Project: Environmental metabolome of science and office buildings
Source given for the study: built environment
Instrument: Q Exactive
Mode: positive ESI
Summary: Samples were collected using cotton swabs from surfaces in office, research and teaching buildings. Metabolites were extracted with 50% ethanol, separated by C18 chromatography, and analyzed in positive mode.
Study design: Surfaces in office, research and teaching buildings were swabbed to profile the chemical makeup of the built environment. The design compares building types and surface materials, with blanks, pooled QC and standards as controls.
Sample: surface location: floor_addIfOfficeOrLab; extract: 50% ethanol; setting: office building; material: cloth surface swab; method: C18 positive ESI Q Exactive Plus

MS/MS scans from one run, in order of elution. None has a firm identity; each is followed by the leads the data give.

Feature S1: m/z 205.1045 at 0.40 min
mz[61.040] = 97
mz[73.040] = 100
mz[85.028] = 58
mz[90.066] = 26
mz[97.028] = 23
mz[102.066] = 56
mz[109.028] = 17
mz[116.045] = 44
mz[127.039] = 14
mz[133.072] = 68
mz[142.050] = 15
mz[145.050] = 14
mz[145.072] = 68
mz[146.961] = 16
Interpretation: Low-mass fragments fit 145.050 C6H9O4+, 102.066 C3H8N3O+, 73.040 C2H5N2O+.

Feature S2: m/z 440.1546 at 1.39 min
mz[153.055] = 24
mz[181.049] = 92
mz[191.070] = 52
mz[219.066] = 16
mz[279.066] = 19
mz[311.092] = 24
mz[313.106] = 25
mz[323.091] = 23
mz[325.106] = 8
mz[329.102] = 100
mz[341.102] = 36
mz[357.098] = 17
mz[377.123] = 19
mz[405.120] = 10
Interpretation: [M+NH4]+ of C20H22O10; a weak lead is Plicatic acid, COc1cc2c(cc1O)C(c1cc(O)c(O)c(OC)c1)C(O)(C(=O)O)C(O)(CO)C2 or something close to it. (p = 0.50).
Fragment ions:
153.055 = C8H9O3+
181.049 = C9H9O4+
191.070 = C11H11O3+
219.066 = C12H11O4+
311.092 = C18H15O5+
313.106 = C18H17O5+
323.091 = C19H15O5+
325.106 = C19H17O5+
329.102 = C18H17O6+
341.102 = C19H17O6+
357.098 = C19H17O7+
377.123 = C19H21O8+
Chance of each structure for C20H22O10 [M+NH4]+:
Plicatic acid, COc1cc2c(cc1O)C(c1cc(O)c(O)c(OC)c1)C(O)(C(=O)O)C(O)(CO)C2 18%
COc1cc2c(cc1O)C(c1cc(O)c(O)c(OC)c1)C(O)(C(=O)O)C(CO)C2O 11%
none of these 71%

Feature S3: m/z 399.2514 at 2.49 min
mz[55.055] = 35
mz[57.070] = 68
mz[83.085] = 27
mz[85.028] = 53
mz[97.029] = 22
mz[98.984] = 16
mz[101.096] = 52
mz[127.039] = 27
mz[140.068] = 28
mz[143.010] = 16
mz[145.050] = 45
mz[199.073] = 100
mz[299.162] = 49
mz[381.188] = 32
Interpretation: [M+H]+ of C18H39O7P, probably Tri(butoxyethyl)phosphate, CCCCOCCOP(=O)(OCCOCCCC)OCCOCCCC. Class: Organic phosphoric acids and derivatives. (p = 0.88).
Fragment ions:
55.055 = C4H7+
57.070 = C4H9+
83.085 = C6H11+
85.028 = C4H5O2+
97.029 = C5H5O2+
98.984 = H4O4P+
101.096 = C6H13O+
127.039 = C6H7O3+
143.010 = C2H8O5P+
145.050 = C6H9O4+
199.073 = C6H16O5P+
299.162 = C12H28O6P+
Chance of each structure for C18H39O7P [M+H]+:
Tri(butoxyethyl)phosphate, CCCCOCCOP(=O)(OCCOCCCC)OCCOCCCC 88%
none of these 12%

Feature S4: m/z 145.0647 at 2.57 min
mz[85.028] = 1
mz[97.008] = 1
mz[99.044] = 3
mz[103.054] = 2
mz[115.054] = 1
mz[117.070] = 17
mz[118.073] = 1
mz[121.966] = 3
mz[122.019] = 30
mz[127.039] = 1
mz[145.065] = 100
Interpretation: Ion formula C10H9O+; adduct and structure open. This scan alone may not settle the call.

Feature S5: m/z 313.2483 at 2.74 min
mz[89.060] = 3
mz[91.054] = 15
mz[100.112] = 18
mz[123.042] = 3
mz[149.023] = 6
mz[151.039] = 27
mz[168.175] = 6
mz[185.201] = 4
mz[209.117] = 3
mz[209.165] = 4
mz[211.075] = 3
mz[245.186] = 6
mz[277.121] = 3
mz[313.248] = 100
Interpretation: Best ion formula, uncertain: C17H33N2O3+. (p = 0.76).
Fragment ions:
91.054 = C7H7+
100.112 = C6H14N+
151.039 = C8H7O3+
168.175 = C11H22N+
185.201 = C11H25N2+
209.165 = C12H21N2O+
245.186 = C12H25N2O3+
313.248 = precursor

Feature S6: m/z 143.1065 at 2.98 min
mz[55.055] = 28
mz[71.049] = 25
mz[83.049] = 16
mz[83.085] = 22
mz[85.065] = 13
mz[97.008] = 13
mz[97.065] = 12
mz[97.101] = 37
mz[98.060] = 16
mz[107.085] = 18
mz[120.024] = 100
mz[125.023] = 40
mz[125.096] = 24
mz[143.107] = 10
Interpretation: Ion formula C8H15O2+; adduct and structure open. Possibly formed in the source. (p = 1.00).
Fragment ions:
55.055 = C4H7+
71.049 = C4H7O+
83.049 = C5H7O+
83.085 = C6H11+
85.065 = C5H9O+
97.065 = C6H9O+
97.101 = C7H13+
107.085 = C8H11+
125.096 = C8H13O+
143.107 = precursor

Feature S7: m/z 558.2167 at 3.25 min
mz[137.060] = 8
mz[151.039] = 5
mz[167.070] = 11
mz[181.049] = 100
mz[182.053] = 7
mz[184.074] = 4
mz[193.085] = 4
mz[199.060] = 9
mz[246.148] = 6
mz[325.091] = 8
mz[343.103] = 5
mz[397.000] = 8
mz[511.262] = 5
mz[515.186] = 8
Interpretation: Best ion formula, uncertain: C25H36NO13+. (p = 0.51).
Fragment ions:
137.060 = C8H9O2+
151.039 = C8H7O3+
167.070 = C9H11O3+
181.049 = C9H9O4+
193.085 = C11H13O3+
199.060 = C9H11O5+
246.148 = C15H20NO2+
325.091 = C15H17O8+
343.103 = C15H19O9+

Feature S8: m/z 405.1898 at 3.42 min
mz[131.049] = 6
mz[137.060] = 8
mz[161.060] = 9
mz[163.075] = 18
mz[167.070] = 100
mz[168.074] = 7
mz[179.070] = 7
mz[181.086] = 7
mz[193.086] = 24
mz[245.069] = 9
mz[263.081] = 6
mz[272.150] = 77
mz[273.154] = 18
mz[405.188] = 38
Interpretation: Best ion formula, uncertain: C22H29O7+. (p = 0.56).
Fragment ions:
131.049 = C9H7O+
137.060 = C8H9O2+
161.060 = C10H9O2+
163.075 = C10H11O2+
167.070 = C9H11O3+
179.070 = C10H11O3+
181.086 = C10H13O3+
193.086 = C11H13O3+
405.188 = precursor

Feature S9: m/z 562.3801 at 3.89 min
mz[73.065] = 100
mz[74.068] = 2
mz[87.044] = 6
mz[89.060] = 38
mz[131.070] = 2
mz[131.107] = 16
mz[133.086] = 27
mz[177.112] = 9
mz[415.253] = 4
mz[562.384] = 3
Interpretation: Best ion formula, uncertain: C25H56NO12+. (p = 0.51).
Fragment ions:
73.065 = C4H9O+
87.044 = C4H7O2+
89.060 = C4H9O2+
131.107 = C7H15O2+
133.086 = C6H13O3+
177.112 = C8H17O4+
415.253 = C18H39O10+
562.384 = precursor

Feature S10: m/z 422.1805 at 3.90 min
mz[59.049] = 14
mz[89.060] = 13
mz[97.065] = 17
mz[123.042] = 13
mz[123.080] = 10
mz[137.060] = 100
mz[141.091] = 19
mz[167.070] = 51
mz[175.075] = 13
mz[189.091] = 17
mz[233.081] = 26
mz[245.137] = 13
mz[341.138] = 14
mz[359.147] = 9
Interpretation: [M+NH4]+ of C21H24O8; a weak lead is COc1cc(CC2COC(=O)C2(O)Cc2cc(OC)c(O)c(OC)c2)ccc1O or something close to it. (p = 0.51).
Fragment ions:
59.049 = C3H7O+
89.060 = C4H9O2+
97.065 = C6H9O+
123.080 = C8H11O+
137.060 = C8H9O2+
141.091 = C8H13O2+
167.070 = C9H11O3+
175.075 = C11H11O2+
189.091 = C12H13O2+
233.081 = C13H13O4+
341.138 = C20H21O5+
Chance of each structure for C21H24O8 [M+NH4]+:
COc1cc(CC2COC(=O)C2(O)Cc2cc(OC)c(O)c(OC)c2)ccc1O 30%
COc1cc(CC2(O)C(=O)OCC2Cc2cc(OC)c(O)c(OC)c2)ccc1O 8%
none of these 62%

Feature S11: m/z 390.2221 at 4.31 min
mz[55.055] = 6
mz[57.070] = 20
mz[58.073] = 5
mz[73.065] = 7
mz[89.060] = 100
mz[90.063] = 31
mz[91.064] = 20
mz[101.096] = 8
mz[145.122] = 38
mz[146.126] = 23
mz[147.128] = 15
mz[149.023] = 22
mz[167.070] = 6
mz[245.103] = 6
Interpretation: Low-mass fragments fit 145.122 C8H17O2+, 101.096 C6H13O+, 89.060 C4H9O2+, 73.065 C4H9O+, 57.070 C4H9+, 55.055 C4H7+.

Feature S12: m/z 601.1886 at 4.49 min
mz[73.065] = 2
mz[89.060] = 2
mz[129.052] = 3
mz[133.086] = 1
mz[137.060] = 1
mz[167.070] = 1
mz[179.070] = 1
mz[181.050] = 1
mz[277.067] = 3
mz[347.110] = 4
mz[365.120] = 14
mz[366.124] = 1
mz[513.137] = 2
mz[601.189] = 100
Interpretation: [M+Na]+ of C28H34O13; best candidate, uncertain: O=C(OCCOCCO)c1ccccc1C(=O)OCCOCCOC(=O)c1ccccc1C(=O)OCCOCCO. Class: Carboxylic acids and derivatives. (p = 0.69).
Fragment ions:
73.065 = C4H9O+
89.060 = C4H9O2+
129.052 = C4H10NaO3+
133.086 = C6H13O3+
137.060 = C8H9O2+
167.070 = C9H11O3+
179.070 = C10H11O3+
181.050 = C9H9O4+
277.067 = C12H14NaO6+
347.110 = C16H20NaO7+
365.120 = C16H22NaO8+
601.189 = precursor
Chance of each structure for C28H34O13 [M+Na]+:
O=C(OCCOCCO)c1ccccc1C(=O)OCCOCCOC(=O)c1ccccc1C(=O)OCCOCCO 69%
none of these 31%

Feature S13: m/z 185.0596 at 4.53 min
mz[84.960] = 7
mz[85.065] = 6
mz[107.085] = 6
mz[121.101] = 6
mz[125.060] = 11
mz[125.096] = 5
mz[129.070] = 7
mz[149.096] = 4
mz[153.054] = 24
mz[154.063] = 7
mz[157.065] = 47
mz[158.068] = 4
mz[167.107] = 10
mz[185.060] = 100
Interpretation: Ion formula C12H9O2+; adduct and structure open.

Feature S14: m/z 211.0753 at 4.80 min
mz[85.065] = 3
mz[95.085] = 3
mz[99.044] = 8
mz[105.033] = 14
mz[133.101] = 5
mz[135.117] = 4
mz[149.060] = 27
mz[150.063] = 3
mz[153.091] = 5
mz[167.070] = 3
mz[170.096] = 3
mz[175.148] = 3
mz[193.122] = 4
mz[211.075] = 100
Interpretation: C14H11O2+; most likely C14H10O2 as [M+H]+. No structure assigned.

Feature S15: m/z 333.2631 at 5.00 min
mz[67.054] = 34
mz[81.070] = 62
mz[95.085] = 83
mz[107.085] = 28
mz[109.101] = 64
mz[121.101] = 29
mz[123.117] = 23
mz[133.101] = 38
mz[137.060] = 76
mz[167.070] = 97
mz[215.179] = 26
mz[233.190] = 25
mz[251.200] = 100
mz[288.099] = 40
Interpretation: Best ion formula, uncertain: C18H37O5+. (p = 0.71).
Fragment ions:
67.054 = C5H7+
81.070 = C6H9+
95.085 = C7H11+
107.085 = C8H11+
109.101 = C8H13+
121.101 = C9H13+
123.117 = C9H15+
133.101 = C10H13+
137.060 = C8H9O2+
215.179 = C16H23+
233.190 = C16H25O+
251.200 = C16H27O2+

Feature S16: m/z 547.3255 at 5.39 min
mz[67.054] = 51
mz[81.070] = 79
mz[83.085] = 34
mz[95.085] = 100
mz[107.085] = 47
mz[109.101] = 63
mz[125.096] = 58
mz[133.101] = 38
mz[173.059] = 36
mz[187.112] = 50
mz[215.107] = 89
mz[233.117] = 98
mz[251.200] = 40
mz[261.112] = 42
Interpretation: Ranked ion formulas (unconfirmed): C31H47O8+, score 0.82. Assuming C31H47O8+: fragment formulas: 261.112 C15H17O4+, 251.200 C16H27O2+, 233.117 C14H17O3+, 215.107 C14H15O2+, 187.112 C13H15O+, 173.059 C11H9O2+, 133.101 C10H13+, 125.096 C8H13O+, 109.101 C8H13+, 107.085 C8H11+, 95.085 C7H11+, 83.085 C6H11+, 81.070 C6H9+, 67.054 C5H7+.

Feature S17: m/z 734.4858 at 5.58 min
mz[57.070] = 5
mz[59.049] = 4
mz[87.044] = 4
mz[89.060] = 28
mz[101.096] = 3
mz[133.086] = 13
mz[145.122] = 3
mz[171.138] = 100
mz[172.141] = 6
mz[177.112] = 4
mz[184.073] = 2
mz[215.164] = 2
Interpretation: [M+NH4]+ of C34H68O15, probably CCCCCCCC(=O)OCCOCCOCCOCCOCCOCCOCCOCCOCCOCCOCCOCCOCCO. Class: Fatty Acyls. (p = 0.71).
Fragment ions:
57.070 = C4H9+
89.060 = C4H9O2+
133.086 = C6H13O3+
171.138 = C10H19O2+
Chance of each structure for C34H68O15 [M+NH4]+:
CCCCCCCC(=O)OCCOCCOCCOCCOCCOCCOCCOCCOCCOCCOCCOCCOCCO 71%
CCCCC(CC)C(=O)OCCOCCOCCOCCOCCOCCOCCOCCOCCOCCOCCOCCOCCO 4%
none of these 25%

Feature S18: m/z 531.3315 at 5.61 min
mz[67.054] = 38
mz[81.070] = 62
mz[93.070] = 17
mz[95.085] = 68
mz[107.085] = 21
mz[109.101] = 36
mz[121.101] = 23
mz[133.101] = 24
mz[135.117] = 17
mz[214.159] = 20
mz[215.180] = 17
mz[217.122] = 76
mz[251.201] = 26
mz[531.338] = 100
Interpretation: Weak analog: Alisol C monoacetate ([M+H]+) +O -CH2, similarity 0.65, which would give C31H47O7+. Ranked ion formulas (unconfirmed): C31H47O7+, score 0.90. Top candidate: [M+H]+ of C31H46O7. Assuming C31H47O7+: main product ions: 251.201 C16H27O2+, 217.122 C14H17O2+, 215.180 C16H23+, 135.117 C10H15+, 133.101 C10H13+, 121.101 C9H13+, 109.101 C8H13+, 107.085 C8H11+, 95.085 C7H11+, 93.070 C7H9+, 81.070 C6H9+, 67.054 C5H7+.

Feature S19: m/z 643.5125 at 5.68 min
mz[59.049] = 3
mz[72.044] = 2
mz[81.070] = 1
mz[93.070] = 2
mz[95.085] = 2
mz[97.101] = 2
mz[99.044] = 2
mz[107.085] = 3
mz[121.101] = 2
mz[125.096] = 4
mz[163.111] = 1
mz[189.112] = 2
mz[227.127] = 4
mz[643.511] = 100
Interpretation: Low-mass fragments fit 163.111 C11H15O+, 125.096 C8H13O+, 121.101 C9H13+, 107.085 C8H11+, 99.044 C5H7O2+, 97.101 C7H13+, 95.085 C7H11+, 93.070 C7H9+, 81.070 C6H9+, 72.044 C3H6NO+, 59.049 C3H7O+.

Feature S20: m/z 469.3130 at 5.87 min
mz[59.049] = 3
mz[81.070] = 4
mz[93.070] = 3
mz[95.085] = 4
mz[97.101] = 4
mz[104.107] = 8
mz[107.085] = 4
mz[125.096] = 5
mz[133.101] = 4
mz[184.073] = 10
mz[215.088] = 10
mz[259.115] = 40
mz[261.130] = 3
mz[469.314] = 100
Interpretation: Best ion formula, uncertain: C22H47NO7P+. The selected precursor is its M+1 isotope peak.

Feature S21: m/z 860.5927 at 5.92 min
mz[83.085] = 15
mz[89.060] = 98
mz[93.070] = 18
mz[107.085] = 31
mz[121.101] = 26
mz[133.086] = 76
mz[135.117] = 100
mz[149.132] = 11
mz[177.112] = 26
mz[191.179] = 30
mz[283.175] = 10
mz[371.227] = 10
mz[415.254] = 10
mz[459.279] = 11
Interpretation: Low-mass fragments fit 149.132 C11H17+, 135.117 C10H15+, 133.086 C6H13O3+, 121.101 C9H13+, 107.085 C8H11+, 93.070 C7H9+, 89.060 C4H9O2+, 83.085 C6H11+.

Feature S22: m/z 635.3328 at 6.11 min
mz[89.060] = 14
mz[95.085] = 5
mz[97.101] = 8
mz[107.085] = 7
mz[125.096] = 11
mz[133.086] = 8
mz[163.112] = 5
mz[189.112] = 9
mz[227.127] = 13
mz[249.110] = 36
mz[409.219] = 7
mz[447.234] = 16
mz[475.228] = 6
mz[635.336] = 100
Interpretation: Low-mass fragments fit 163.112 C11H15O+, 133.086 C6H13O3+, 125.096 C8H13O+, 107.085 C8H11+, 97.101 C7H13+, 95.085 C7H11+, 89.060 C4H9O2+.

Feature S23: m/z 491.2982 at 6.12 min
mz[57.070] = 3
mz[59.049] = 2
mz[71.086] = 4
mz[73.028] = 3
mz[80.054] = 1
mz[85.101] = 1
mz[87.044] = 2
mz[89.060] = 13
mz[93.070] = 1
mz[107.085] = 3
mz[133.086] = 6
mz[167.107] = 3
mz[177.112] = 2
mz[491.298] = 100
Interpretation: C23H48KO8+; most likely C23H48O8 as [M+K]+. No structure assigned. Another ion of the same compound would help confirm this. (p = 0.76).
Fragment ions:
57.070 = C4H9+
59.049 = C3H7O+
71.086 = C5H11+
73.028 = C3H5O2+
85.101 = C6H13+
87.044 = C4H7O2+
89.060 = C4H9O2+
93.070 = C7H9+
107.085 = C8H11+
133.086 = C6H13O3+
167.107 = C10H15O2+
177.112 = C8H17O4+
491.298 = precursor

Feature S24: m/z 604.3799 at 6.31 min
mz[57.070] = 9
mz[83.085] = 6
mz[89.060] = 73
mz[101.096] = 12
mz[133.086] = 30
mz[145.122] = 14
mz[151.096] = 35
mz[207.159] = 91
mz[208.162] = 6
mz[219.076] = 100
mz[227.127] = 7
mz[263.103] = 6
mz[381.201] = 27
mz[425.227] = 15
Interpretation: Best ion formula, uncertain: C29H54N3O10+. (p = 0.51).
Fragment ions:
57.070 = C4H9+
83.085 = C6H11+
89.060 = C4H9O2+
101.096 = C6H13O+
133.086 = C6H13O3+
145.122 = C8H17O2+
151.096 = C6H15O4+
207.159 = C10H23O4+
219.076 = C11H11N2O3+
227.127 = C12H19O4+
263.103 = C13H15N2O4+
Chance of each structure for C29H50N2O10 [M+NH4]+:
CCCCOCCOCCOCCOC(=O)Nc1ccc(C)c(NC(=O)OCCOCCOCCOCCCC)c1 (in silico) 18%
none of these 82%

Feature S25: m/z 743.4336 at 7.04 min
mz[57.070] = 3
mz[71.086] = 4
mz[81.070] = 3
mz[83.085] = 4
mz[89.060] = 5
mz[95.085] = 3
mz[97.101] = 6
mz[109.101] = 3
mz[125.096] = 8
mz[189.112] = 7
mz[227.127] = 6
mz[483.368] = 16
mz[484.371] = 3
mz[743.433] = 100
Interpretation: Best ion formula, uncertain: C40H64NaO11+. (p = 0.83).
Fragment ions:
57.070 = C4H9+
71.086 = C5H11+
81.070 = C6H9+
83.085 = C6H11+
95.085 = C7H11+
97.101 = C7H13+
109.101 = C8H13+
125.096 = C8H13O+
189.112 = C9H17O4+
227.127 = C12H19O4+
483.368 = C28H51O6+
743.433 = precursor

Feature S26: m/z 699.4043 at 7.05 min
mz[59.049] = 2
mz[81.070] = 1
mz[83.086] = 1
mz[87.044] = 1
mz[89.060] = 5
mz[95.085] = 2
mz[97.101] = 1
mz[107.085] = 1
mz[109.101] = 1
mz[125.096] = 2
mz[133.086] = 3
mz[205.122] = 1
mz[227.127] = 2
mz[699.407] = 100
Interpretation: Low-mass fragments fit 133.086 C6H13O3+, 125.096 C8H13O+, 109.101 C8H13+, 107.085 C8H11+, 97.101 C7H13+, 95.085 C7H11+, 89.060 C4H9O2+, 87.044 C4H7O2+, 83.086 C6H11+, 81.070 C6H9+, 59.049 C3H7O+.

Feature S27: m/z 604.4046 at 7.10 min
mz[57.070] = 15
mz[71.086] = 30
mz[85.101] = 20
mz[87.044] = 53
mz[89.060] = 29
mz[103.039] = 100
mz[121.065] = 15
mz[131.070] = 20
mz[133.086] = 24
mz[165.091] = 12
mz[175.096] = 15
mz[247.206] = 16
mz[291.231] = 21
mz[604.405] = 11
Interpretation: [M+NH4]+ of C31H54O10; a weak lead is CCCCCCCCCc1ccc(OCCOCCOCCOCCOCCOCCOCCOCC(=O)O)cc1 or something close to it. Class: Phenol ethers. (p = 0.52).
Fragment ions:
57.070 = C4H9+
71.086 = C5H11+
85.101 = C6H13+
87.044 = C4H7O2+
89.060 = C4H9O2+
103.039 = C4H7O3+
121.065 = C8H9O+
131.070 = C6H11O3+
133.086 = C6H13O3+
165.091 = C10H13O2+
175.096 = C8H15O4+
247.206 = C17H27O+
291.231 = C19H31O2+
604.405 = precursor
Chance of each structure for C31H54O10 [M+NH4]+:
CCCCCCCCCc1ccc(OCCOCCOCCOCCOCCOCCOCCOCC(=O)O)cc1 39%
CCC(C)CCC(CC)c1ccc(OCCOCCOCCOCCOCCOCCOCCOCC(=O)O)cc1 5%
CCCCCCC(C)(C)c1ccc(OCCOCCOCCOCCOCCOCCOCCOCC(=O)O)cc1 (in silico) 3%
none of these 53%

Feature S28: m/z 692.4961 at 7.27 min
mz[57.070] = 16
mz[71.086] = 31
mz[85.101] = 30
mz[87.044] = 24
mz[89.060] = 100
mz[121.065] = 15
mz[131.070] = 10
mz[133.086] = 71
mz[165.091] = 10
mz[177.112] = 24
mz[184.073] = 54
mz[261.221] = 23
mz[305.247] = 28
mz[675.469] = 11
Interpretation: Losses from the precursor: NH3 to 675.469. Low-mass fragments fit 133.086 C6H13O3+, 131.070 C6H11O3+, 121.065 C8H9O+, 89.060 C4H9O2+, 87.044 C4H7O2+, 85.101 C6H13+, 71.086 C5H11+, 57.070 C4H9+.

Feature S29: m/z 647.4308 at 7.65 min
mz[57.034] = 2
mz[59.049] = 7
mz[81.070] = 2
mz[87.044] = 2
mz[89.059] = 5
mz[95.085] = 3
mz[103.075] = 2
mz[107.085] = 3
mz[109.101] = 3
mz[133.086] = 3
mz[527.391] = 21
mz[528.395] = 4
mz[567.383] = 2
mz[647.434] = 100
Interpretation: C32H64NaO11+; most likely C32H64O11 as [M+Na]+. No structure assigned. Another ion of the same compound would help confirm this. (p = 0.71).
Fragment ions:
57.034 = C3H5O+
59.049 = C3H7O+
81.070 = C6H9+
87.044 = C4H7O2+
89.059 = C4H9O2+
95.085 = C7H11+
103.075 = C5H11O2+
107.085 = C8H11+
109.101 = C8H13+
133.086 = C6H13O3+
527.391 = C28H56NaO7+
647.434 = precursor
